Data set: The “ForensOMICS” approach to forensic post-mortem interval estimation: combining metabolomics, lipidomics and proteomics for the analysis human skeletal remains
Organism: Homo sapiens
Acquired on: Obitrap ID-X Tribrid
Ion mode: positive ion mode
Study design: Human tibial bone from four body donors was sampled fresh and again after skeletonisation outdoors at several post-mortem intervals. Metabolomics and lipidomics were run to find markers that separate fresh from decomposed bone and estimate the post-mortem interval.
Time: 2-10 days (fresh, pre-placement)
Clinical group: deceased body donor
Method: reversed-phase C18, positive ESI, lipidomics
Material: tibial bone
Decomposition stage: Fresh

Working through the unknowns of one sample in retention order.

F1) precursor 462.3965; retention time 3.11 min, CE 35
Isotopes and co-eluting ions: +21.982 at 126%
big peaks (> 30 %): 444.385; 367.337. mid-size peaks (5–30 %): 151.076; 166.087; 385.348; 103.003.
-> Ion formula probably C29H52NO3+. A better scan would help confirm this. Estimated probability 0.74.
Annotated peaks: 166.087 = C9H12NO2+; 367.337 = C27H43+ loss of C2H9NO3; 385.348 = C27H45O+ loss of C2H7NO2; 444.385 = C29H50NO2+ loss of H2O

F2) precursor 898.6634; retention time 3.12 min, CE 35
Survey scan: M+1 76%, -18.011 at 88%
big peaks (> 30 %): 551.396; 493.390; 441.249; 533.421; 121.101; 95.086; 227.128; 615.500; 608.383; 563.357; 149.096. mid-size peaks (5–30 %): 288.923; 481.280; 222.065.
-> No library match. No formula scored well. By mass alone: 149.096 C10H13O+, 95.086 C7H11+.

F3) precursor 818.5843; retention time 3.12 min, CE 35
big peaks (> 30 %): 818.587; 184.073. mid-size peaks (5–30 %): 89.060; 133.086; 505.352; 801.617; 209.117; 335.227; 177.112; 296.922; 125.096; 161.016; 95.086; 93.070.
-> A weak lead: PC 36:3;O2, C44H82NO10P, [M+H]+. The selected precursor is its M+2 isotope peak. Estimated probability 0.58.

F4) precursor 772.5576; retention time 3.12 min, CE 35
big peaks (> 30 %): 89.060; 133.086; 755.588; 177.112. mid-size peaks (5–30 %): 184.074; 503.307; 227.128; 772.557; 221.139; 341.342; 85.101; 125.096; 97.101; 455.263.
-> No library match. No formula scored well. By mass alone: 125.096 C8H13O+, 97.101 C7H13+, 89.060 C4H9O2+, 85.101 C6H13+. Often a marker: 89.060 (polyethylene glycol unit); isomers are possible.

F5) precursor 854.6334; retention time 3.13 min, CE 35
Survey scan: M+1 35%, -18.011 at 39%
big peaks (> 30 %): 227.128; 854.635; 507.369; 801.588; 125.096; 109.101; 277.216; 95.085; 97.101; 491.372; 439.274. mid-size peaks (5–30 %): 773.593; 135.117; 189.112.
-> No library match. No formula scored well. By mass alone: 125.096 C8H13O+, 109.101 C8H13+, 97.101 C7H13+, 95.085 C7H11+.

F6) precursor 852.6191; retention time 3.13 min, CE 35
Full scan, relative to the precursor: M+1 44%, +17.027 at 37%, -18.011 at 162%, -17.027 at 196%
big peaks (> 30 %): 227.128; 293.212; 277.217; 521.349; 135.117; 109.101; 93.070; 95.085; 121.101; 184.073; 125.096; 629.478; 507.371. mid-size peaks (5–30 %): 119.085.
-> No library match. No formula scored well. By mass alone: 125.096 C8H13O+, 119.085 C9H11+, 109.101 C8H13+, 95.085 C7H11+, 93.070 C7H9+.

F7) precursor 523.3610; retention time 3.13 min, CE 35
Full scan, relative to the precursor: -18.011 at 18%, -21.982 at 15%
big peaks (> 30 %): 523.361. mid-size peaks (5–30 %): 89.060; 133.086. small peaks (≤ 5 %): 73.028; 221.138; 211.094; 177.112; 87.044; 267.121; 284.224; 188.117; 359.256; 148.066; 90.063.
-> Ion formula probably C28H52NaO7+.
Annotated peaks: 73.028 = C3H5O2+; 87.044 = C4H7O2+; 211.094 = C9H16NaO4+; 267.121 = C12H20NaO5+; 359.256 = C21H36NaO3+ loss of C7H16O4; 523.361 = precursor

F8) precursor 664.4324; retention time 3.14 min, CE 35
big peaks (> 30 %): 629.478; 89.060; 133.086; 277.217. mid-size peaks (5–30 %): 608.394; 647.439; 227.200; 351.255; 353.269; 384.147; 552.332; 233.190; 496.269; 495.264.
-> Ion formula probably C30H66NO12S+. The call may need more than this one scan.

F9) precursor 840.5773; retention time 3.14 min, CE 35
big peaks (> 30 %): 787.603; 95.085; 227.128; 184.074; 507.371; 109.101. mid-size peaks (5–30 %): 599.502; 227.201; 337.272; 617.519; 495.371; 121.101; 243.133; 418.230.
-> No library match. No formula scored well. By mass alone: 109.101 C8H13+, 95.085 C7H11+. The spectrum may be mixed.

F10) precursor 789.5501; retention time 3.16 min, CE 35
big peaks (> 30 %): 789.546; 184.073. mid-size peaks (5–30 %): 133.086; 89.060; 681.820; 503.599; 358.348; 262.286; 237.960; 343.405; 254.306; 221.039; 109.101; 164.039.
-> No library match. No formula scored well. By mass alone: 109.101 C8H13+, 89.060 C4H9O2+. Often a marker: 89.060 (polyethylene glycol unit); isomers are possible.

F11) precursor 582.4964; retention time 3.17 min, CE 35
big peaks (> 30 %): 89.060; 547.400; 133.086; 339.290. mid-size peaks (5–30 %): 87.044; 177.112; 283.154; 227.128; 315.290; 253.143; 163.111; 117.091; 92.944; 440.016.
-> Ion C31H68NO8+, likely [M+NH4]+ of C31H64O8; structure open. A better scan would help confirm this. Estimated probability 0.74.
Annotated peaks: 87.044 = C4H7O2+; 117.091 = C6H13O2+; 163.111 = C11H15O+; 227.128 = C12H19O4+; 253.143 = C14H21O4+; 315.290 = C19H39O3+
Possible structures for C31H64O8 [M+NH4]+ (probability): CCCCCCCCCCCCCCCCCOCCOCCOCCOCCOCCOCCOCCO: 28%; CCCCCCCCCCCCOCCOCCOCCOCCOCCOCCOCCOCCCCC: 8%; other: 64%

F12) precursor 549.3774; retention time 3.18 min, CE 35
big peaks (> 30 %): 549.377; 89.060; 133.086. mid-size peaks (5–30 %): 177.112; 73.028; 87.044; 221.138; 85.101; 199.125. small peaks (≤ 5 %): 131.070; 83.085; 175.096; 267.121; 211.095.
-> Ion formula probably C30H54NaO7+. The spectrum may be mixed.
Annotated peaks: 73.028 = C3H5O2+; 83.085 = C6H11+; 85.101 = C6H13+; 87.044 = C4H7O2+; 131.070 = C6H11O3+; 175.096 = C8H15O4+; 211.095 = C9H16NaO4+; 267.121 = C12H20NaO5+; 549.377 = precursor

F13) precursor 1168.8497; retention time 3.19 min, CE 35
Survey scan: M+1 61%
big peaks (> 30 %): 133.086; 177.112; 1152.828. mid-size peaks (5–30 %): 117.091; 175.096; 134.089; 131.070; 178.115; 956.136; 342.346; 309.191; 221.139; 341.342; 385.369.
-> [M+NH4]+ of C58H118O21; a weak lead is CCCCCCCCCCCCCCCCCCOCCOCCOCCOCCOCCOCCOCCOCCOCCOCCOCCOCCOCCOCCOCCOCCOCCOCCOCCOCCO or something close to it. Estimated probability 0.51.
Annotated peaks: 117.091 = C6H13O2+; 131.070 = C6H11O3+; 175.096 = C8H15O4+; 177.112 = C8H17O4+; 221.139 = C10H21O5+; 309.191 = C14H29O7+; 341.342 = C22H45O2+; 385.369 = C24H49O3+
Possible structures for C58H118O21 [M+NH4]+ (probability): CCCCCCCCCCCCCCCCCCOCCOCCOCCOCCOCCOCCOCCOCCOCCOCCOCCOCCOCCOCCOCCOCCOCCOCCOCCOCCO: 33%; other: 67%

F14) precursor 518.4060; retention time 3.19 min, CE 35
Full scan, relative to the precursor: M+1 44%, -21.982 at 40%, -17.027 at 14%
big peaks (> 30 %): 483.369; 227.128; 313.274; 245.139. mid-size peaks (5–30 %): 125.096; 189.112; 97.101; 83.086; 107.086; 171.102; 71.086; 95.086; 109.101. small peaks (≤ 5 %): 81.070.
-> Ion formula probably C28H56NO7+.
Annotated peaks: 71.086 = C5H11+; 81.070 = C6H9+; 83.086 = C6H11+; 95.086 = C7H11+; 97.101 = C7H13+; 107.086 = C8H11+; 109.101 = C8H13+; 125.096 = C8H13O+; 171.102 = C9H15O3+; 189.112 = C9H17O4+; 227.128 = C12H19O4+; 245.139 = C12H21O5+; 313.274 = C19H37O3+; 483.369 = C28H51O6+ loss of H2O + NH3

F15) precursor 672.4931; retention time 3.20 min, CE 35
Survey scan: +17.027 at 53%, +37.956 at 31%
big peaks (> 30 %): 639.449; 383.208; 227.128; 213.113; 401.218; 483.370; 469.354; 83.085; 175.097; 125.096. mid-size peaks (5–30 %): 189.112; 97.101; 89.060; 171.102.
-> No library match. No formula scored well. By mass alone: 171.102 C9H15O3+, 125.096 C8H13O+, 97.101 C7H13+, 89.060 C4H9O2+, 83.085 C6H11+. Often a marker: 89.060 (polyethylene glycol unit); isomers are possible.

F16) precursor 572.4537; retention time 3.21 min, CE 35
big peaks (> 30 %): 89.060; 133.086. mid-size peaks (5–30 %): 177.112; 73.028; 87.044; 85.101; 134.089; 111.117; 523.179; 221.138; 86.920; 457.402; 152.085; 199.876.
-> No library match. Tentative formulas, best first: C32H62NO7+ 0.66. Under C32H62NO7+: fragment formulas: 457.402 C31H53O2+, 111.117 C8H15+, 87.044 C4H7O2+, 85.101 C6H13+, 73.028 C3H5O2+. The spectrum may be mixed.

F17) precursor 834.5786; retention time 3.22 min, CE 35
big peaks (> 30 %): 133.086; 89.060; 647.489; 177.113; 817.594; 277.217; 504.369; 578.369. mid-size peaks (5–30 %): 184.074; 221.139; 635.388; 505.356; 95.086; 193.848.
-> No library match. No formula scored well. By mass alone: 95.086 C7H11+, 89.060 C4H9O2+. Often a marker: 89.060 (polyethylene glycol unit); isomers are possible.

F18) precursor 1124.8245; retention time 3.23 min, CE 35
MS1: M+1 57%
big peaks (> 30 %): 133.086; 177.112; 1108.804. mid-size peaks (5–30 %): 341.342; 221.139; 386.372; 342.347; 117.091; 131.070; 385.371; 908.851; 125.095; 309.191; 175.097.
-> [M+NH4]+ of C56H114O20; a weak lead is CCCCCCCCCCCCCCCCCCOCCOCCOCCOCCOCCOCCOCCOCCOCCOCCOCCOCCOCCOCCOCCOCCOCCOCCOCCO or something close to it. Estimated probability 0.52.
Annotated peaks: 117.091 = C6H13O2+; 125.095 = C8H13O+; 131.070 = C6H11O3+; 175.097 = C8H15O4+; 177.112 = C8H17O4+; 221.139 = C10H21O5+; 309.191 = C14H29O7+; 341.342 = C22H45O2+; 385.371 = C27H47N+•
Possible structures for C56H114O20 [M+NH4]+ (probability): CCCCCCCCCCCCCCCCCCOCCOCCOCCOCCOCCOCCOCCOCCOCCOCCOCCOCCOCCOCCOCCOCCOCCOCCOCCO: 46%; other: 54%

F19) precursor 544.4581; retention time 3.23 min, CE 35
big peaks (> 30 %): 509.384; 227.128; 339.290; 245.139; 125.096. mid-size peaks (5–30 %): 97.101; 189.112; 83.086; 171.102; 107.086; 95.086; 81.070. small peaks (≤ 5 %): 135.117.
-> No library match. No formula scored well. By mass alone: 171.102 C9H15O3+, 125.096 C8H13O+, 107.086 C8H11+, 97.101 C7H13+, 95.086 C7H11+, 83.086 C6H11+, 81.070 C6H9+. The spectrum may be mixed.

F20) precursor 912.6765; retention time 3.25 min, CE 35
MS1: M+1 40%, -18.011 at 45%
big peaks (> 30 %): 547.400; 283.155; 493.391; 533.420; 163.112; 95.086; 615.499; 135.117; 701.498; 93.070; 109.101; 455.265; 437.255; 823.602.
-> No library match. No formula scored well. By mass alone: 163.112 C11H15O+, 109.101 C8H13+, 95.086 C7H11+, 93.070 C7H9+.

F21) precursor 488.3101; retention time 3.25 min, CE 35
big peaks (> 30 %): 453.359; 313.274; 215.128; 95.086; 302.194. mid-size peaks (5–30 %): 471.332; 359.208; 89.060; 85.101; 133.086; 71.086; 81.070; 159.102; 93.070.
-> Ion formula probably C23H48NNaO6P+. A better scan would help confirm this. Estimated probability 0.67.
Annotated peaks: 71.086 = C5H11+; 81.070 = C6H9+; 85.101 = C6H13+; 93.070 = C7H9+; 95.086 = C7H11+; 159.102 = C8H15O3+; 313.274 = C19H37O3+ loss of C4H11NNaO3P

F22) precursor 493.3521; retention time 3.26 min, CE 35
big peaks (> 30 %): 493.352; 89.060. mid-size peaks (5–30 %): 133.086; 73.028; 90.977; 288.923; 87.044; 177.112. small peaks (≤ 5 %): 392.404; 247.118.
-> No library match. Tentative formulas, best first: C29H49O6+ 0.68. Under C29H49O6+: assigned ions: 247.118 C11H19O6+, 87.044 C4H7O2+, 73.028 C3H5O2+. The spectrum may be mixed.

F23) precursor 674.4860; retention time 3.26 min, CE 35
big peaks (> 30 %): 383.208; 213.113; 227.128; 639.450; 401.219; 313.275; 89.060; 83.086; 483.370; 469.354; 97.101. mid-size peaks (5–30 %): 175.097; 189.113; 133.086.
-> Ion formula C36H68NO10+; adduct and structure open. Class: Glycerolipids. Estimated probability 0.99.
Annotated peaks: 83.086 = C6H11+; 97.101 = C7H13+; 175.097 = C8H15O4+; 189.113 = C9H17O4+; 213.113 = C11H17O4+; 227.128 = C12H19O4+; 313.275 = C19H37O3+; 401.219 = C20H33O8+; 469.354 = C27H49O6+

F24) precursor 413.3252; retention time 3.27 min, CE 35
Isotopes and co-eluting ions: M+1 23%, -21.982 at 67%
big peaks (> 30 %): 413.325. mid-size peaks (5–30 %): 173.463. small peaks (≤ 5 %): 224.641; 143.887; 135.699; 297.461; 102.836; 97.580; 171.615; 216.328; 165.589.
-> Ion formula C22H46NaO5+; adduct and structure open. This ion alone may not settle the call.

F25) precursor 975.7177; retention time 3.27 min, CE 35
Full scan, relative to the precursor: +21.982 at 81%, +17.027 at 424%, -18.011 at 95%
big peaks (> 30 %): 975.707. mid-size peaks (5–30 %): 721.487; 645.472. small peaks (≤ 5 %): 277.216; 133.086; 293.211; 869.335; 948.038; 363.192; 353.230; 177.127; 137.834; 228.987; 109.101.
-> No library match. No formula scored well. By mass alone: 109.101 C8H13+.

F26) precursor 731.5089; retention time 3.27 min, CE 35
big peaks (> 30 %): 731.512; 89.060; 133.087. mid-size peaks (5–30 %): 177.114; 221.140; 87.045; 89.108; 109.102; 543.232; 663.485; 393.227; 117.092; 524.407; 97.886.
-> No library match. No formula scored well. By mass alone: 109.102 C8H13+, 89.108 C4H13N2+, 89.060 C4H9O2+, 87.045 C4H7O2+. Often a marker: 89.060 (polyethylene glycol unit); isomers are possible.

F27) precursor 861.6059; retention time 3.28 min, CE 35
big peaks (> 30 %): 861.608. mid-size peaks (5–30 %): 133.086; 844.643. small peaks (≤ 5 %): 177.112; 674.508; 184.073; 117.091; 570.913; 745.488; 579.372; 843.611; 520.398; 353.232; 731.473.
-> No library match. No formula scored well. By mass alone: 117.091 C6H13O2+. The spectrum may be mixed.

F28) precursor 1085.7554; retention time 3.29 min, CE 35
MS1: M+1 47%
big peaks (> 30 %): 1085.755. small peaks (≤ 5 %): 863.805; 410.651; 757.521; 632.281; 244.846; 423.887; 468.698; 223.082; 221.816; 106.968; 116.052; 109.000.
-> Ion formula probably C54H110NaO19+. This ion alone may not settle the call.

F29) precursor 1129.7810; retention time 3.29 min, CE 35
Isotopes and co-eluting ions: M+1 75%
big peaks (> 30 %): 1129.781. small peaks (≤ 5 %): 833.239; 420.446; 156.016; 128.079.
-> Ion formula probably C56H114NaO20+. This ion alone may not settle the call.
